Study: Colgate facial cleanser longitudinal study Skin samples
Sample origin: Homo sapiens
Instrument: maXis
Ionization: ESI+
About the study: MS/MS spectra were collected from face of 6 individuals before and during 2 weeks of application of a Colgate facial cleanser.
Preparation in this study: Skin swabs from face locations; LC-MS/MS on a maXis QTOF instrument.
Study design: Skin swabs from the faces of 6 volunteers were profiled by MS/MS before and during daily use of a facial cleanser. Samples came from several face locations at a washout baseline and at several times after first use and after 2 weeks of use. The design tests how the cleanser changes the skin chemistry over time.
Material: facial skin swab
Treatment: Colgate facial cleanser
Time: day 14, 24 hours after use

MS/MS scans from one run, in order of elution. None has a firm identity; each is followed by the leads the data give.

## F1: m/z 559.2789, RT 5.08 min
89.058[117], 122.018[73], 133.089[76], 134.082[78], 143.033[331], 145.046[192],
151.096[85] [C6H15O4+], 156.077[103], 177.113[118] [C8H17O4+], 195.118[91] [C15H15+], 195.132[102], 199.179[68],
206.993[219], 225.005[999] [C9H5O7+], 226.006[170], 229.218[413] [C14H29O2+], 239.151[242] [C10H23O6+], 249.187[90],
273.244[85] [C16H33O3+], 277.142[74] [C16H21O4+], 296.064[84], 313.076[77] [C10H17O11+], 317.283[71] [C22H37O+], 321.145[69],
335.279[241], 357.078[156], 365.256[68] [C18H37O7+], 379.304[368] [C20H43O6+], 380.307[104], 419.114[244],
421.116[124], 431.228[70] [C21H35O9+], 480.276[92], 498.246[69], 541.376[89], 559.271[156]
Assignment: Ion C24H47O12S+, likely [M+H]+ of C24H46O12S; structure open. A better scan would help confirm this.
Ranked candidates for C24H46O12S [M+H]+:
- CCCCCCCCCCOCCOCCOCCOCCOCCOC(=O)CC(C(=O)O)S(=O)(=O)O (in silico) (8%)
- CCCCCCCCCCOCCOCCOCCOCCOCCOC(=O)C(CC(=O)O)S(=O)(=O)O (in silico) (4%)
- other (88%)

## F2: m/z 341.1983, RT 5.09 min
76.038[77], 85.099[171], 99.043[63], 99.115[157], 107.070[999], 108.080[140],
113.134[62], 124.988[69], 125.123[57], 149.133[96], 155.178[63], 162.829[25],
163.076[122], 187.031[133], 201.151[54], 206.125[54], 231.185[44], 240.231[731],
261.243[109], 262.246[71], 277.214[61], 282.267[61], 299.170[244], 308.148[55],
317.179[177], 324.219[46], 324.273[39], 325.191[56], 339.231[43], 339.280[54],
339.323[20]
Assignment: Composition C15H33O6S+; not identified further. A better scan would help confirm this.

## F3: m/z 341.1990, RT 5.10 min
76.037[51], 105.064[79], 107.046[42], 107.070[999] [C4H11O3+], 113.132[25], 146.101[31],
149.065[102] [C6H13O2S+], 155.112[53], 155.182[46], 163.077[42] [C10H11O2+], 185.023[46], 187.023[101],
188.026[68], 228.051[44], 236.139[44], 240.231[619], 247.199[46], 261.249[115],
262.249[51], 295.222[50], 299.167[188], 300.164[34], 306.221[45], 317.180[61],
319.163[63], 320.808[27], 324.255[53], 339.220[62]
Assignment: [M+H]+ of C15H32O6S; a weak lead is 2-(2-undecoxyethoxy)ethyl hydrogen sulfate, CCCCCCCCCCCOCCOCCOS(=O)(=O)O or something close to it. Likely class: Organic sulfuric acids and derivatives. A better scan would help confirm this.
Ranked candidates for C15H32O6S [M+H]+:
- 2-(2-undecoxyethoxy)ethyl hydrogen sulfate, CCCCCCCCCCCOCCOCCOS(=O)(=O)O (53%)
- other (47%)

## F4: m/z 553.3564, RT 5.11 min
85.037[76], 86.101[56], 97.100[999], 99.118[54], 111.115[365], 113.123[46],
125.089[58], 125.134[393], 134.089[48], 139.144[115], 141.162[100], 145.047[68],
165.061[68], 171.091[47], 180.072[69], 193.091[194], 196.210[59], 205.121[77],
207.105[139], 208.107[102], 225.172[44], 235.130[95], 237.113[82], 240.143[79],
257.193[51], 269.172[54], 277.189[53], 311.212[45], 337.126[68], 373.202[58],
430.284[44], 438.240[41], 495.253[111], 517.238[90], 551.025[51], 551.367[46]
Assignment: Small ions: 125.134 C9H17+, 99.118 C7H15+.

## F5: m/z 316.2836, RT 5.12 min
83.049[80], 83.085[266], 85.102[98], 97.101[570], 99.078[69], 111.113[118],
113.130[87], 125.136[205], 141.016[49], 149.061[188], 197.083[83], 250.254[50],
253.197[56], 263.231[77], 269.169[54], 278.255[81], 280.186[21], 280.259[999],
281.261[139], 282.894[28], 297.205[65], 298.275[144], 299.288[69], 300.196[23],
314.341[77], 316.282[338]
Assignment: Composition C18H38NO3+; not identified further.

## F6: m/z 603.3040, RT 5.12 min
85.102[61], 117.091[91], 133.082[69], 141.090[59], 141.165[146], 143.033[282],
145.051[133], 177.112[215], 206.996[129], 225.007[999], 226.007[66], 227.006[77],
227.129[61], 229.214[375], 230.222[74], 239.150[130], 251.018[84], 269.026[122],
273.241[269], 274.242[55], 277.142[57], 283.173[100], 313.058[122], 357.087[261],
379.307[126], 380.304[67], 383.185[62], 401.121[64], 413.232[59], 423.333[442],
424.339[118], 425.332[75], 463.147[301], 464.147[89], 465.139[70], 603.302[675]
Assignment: Small ions: 141.165 C10H21+, 85.102 C6H13+.

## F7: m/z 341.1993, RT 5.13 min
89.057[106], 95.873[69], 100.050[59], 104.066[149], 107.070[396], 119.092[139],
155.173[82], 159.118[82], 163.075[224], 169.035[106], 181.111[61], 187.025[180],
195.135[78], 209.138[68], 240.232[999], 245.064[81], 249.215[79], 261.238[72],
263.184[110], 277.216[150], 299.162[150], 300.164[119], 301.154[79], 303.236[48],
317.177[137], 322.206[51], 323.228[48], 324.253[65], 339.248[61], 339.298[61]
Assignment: Best ion formula, uncertain: C15H33O6S+. A better scan would help confirm this.

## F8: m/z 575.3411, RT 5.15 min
97.059[33], 102.006[32], 125.124[22], 171.099[29], 177.049[29], 189.118[53],
190.123[26], 213.116[23], 227.126[96], 228.130[26], 235.203[22], 239.182[25],
242.162[23], 245.140[38], 249.190[37], 288.218[27], 299.164[999] [C19H23O3+], 300.165[199],
301.164[67] [C15H25O6+], 340.186[23], 369.230[107] [C20H33O6+], 375.219[22], 387.231[66], 388.238[23],
391.135[32], 395.288[26], 397.231[27], 409.245[29], 415.231[36], 475.241[26],
485.302[26], 493.234[28], 539.321[30], 557.331[122] [C29H49O10+], 558.332[39], 559.305[27]
Assignment: Composition C29H51O11+; not identified further. A better scan would help confirm this.

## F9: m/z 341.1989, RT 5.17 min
85.103[39], 89.057[127], 99.115[58], 105.032[51], 107.070[999] [C4H11O3+], 108.001[28],
122.104[38], 126.101[30], 135.122[43], 138.143[46], 155.179[32], 163.078[199] [C7H15O2S+],
169.018[33], 187.025[192], 201.147[32], 206.036[34], 209.113[26], 223.203[33],
227.198[60], 233.191[27], 240.233[490], 261.241[121] [C15H33O3+], 263.193[31], 264.865[27],
283.070[38], 289.225[27], 293.230[49] [C15H33O5+], 299.156[114], 300.153[28], 322.315[35],
323.215[25], 339.238[28]
Assignment: [M+H]+ of C15H32O6S; a weak lead is 2-(2-undecoxyethoxy)ethyl hydrogen sulfate, CCCCCCCCCCCOCCOCCOS(=O)(=O)O or something close to it. Likely class: Organic sulfuric acids and derivatives.
Ranked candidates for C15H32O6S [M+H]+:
- 2-(2-undecoxyethoxy)ethyl hydrogen sulfate, CCCCCCCCCCCOCCOCCOS(=O)(=O)O (64%)
- other (36%)

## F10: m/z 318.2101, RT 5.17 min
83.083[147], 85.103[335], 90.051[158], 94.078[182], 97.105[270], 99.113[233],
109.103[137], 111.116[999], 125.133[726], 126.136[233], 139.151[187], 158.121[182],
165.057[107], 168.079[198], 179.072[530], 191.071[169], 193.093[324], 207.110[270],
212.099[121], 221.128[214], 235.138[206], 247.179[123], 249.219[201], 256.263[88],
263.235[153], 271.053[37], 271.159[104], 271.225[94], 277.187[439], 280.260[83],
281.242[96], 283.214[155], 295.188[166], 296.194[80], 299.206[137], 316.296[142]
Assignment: Composition C16H32NO3S+; not identified further. A better scan would help confirm this. Much of the strong signal is not assigned to this ion.

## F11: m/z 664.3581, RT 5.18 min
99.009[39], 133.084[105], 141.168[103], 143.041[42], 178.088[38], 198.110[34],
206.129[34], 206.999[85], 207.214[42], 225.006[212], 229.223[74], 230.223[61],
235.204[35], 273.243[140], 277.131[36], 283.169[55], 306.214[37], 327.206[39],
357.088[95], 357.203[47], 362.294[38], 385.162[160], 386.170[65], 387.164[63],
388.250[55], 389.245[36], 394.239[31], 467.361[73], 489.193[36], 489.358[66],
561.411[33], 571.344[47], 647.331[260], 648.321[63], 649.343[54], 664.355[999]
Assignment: Neutral losses: NH3 to 647.331. Small ions: 99.009 C4H3O3+.

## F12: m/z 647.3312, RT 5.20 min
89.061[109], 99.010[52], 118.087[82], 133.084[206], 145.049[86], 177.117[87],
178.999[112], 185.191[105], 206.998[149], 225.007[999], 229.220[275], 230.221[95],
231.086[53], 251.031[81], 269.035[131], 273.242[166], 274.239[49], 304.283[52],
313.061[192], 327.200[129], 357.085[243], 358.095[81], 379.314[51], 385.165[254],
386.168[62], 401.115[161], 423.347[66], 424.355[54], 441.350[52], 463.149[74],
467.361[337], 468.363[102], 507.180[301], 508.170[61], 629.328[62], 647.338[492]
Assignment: Small ions: 118.087 C5H12NO2+, 89.061 C4H9O2+.

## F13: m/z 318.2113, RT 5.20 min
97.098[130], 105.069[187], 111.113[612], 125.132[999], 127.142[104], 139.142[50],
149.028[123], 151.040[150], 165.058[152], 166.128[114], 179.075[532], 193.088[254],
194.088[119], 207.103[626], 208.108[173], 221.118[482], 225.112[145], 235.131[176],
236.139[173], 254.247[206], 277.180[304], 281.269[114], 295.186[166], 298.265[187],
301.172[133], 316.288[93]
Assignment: Best ion formula, uncertain: C16H32NO3S+. A better scan would help confirm this. Much of the strong signal is not assigned to this ion.

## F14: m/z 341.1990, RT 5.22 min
85.101[34], 89.060[48] [C4H9O2+], 107.070[999] [C4H11O3+], 108.075[52], 187.028[161] [C4H11O6S+], 261.243[191] [C15H33O3+],
262.246[28]
Assignment: [M+H]+ of C15H32O6S; a weak lead is 2-(2-undecoxyethoxy)ethyl hydrogen sulfate, CCCCCCCCCCCOCCOCCOS(=O)(=O)O or something close to it. Likely class: Organic sulfuric acids and derivatives.
Ranked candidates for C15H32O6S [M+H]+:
- 2-(2-undecoxyethoxy)ethyl hydrogen sulfate, CCCCCCCCCCCOCCOCCOS(=O)(=O)O (59%)
- other (41%)

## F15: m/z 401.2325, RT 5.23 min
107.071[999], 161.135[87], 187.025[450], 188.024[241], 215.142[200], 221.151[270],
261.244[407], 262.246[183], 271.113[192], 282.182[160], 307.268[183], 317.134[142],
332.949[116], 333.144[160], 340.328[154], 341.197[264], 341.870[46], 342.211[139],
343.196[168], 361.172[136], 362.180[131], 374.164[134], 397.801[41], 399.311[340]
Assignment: Best ion formula, uncertain: C24H33O5+. A better scan would help confirm this. Much of the strong signal is not assigned to this ion.
